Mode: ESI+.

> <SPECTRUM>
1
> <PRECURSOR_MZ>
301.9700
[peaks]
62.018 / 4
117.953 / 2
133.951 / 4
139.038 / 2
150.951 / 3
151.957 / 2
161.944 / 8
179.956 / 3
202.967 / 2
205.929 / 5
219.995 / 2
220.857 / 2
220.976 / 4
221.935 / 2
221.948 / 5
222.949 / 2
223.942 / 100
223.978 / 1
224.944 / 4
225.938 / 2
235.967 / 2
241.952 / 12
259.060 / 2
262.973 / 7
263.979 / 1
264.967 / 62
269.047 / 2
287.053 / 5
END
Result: Reads as inorganic or metal-containing ion. tR 1.1 min.

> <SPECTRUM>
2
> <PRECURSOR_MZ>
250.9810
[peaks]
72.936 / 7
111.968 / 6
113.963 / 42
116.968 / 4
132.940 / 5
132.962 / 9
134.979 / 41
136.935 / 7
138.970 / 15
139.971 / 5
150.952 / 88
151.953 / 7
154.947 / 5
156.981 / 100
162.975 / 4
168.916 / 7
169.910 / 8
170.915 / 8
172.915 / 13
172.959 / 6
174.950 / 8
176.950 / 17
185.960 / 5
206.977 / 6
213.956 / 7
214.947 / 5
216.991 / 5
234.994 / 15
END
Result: Reads as inorganic or metal-containing ion. tR 0.8 min.

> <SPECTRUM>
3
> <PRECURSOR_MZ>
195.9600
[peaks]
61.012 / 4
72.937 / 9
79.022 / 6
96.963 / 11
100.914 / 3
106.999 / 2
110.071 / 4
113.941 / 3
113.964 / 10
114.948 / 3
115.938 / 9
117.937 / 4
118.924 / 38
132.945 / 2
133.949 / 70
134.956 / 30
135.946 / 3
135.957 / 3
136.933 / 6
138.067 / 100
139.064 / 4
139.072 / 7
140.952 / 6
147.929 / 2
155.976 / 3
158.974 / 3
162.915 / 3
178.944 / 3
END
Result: Reads as inorganic or metal-containing ion. tR 1.0 min.

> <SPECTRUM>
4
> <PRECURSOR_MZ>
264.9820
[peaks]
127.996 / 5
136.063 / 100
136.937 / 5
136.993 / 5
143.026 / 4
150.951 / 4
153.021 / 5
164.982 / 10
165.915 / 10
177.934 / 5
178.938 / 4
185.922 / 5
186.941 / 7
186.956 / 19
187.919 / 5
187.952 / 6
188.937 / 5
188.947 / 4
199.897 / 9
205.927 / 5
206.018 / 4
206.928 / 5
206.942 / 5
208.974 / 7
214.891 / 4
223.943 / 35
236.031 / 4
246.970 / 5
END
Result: Reads as inorganic or metal-containing ion. tR 1.1 min.

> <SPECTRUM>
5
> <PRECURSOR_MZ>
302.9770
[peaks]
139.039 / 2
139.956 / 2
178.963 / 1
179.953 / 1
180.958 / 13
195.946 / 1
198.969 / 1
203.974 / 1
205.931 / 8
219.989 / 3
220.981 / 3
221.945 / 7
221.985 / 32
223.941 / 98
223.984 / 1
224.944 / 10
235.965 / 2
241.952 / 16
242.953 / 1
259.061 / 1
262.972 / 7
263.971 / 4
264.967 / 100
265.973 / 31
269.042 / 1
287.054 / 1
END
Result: Reads as inorganic or metal-containing ion. tR 1.1 min.

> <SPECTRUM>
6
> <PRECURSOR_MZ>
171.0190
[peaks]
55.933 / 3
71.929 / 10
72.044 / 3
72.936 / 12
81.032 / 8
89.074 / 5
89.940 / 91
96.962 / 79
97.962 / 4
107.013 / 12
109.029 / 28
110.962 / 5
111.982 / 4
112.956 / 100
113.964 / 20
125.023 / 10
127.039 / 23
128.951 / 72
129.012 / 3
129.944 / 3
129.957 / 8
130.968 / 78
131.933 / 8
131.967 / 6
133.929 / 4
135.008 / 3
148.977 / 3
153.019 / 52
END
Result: Reads as inorganic or metal-containing ion. tR 1.0 min.

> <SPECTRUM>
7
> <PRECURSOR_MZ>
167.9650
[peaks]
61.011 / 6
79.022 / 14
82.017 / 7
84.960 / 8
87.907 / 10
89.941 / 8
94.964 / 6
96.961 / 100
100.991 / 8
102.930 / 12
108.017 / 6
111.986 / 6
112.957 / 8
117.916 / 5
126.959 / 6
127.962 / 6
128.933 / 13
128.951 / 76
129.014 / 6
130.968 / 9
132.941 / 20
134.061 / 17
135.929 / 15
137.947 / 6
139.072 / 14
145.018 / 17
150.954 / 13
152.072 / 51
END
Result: Reads as inorganic or metal-containing ion. tR 0.7 min.

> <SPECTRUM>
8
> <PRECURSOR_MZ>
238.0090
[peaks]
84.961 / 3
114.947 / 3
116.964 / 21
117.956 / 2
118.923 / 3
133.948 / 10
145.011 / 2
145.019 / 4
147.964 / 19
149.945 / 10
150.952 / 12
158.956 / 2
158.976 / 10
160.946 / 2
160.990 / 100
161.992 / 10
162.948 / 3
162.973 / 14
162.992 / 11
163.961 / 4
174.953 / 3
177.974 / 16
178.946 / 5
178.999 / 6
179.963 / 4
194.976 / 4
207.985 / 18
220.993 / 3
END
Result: Reads as inorganic or metal-containing ion. tR 0.7 min.

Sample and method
Species: Camellia sinensis
This injection: material: green tea
Study: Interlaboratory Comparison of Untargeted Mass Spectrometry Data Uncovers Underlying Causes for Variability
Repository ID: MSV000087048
